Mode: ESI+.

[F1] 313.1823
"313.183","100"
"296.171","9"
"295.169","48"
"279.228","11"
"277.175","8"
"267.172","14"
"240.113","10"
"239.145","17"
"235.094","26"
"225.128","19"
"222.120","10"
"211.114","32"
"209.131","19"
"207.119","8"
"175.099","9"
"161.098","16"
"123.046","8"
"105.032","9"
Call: Ion formula probably C20H25O3+. (p = 0.60). RT = 1.1 min.
Assigned peaks: 267.172 C19H23O+ (loss of CH2O2) | 239.145 C17H19O+ (loss of C3H6O2) | 225.128 C16H17O+ (loss of C4H8O2) | 209.131 C16H17+ (loss of C4H8O3) | 161.098 C11H13O+ (loss of C9H12O2) | 105.032 C7H5O+

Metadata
Species: Euphorbia abdelkuri
Instrument: Maxis II q-TOF
Study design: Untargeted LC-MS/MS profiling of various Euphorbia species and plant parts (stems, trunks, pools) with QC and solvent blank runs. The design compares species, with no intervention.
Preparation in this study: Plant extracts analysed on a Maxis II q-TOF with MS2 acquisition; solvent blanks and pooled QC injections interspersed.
Title: Various plant parts
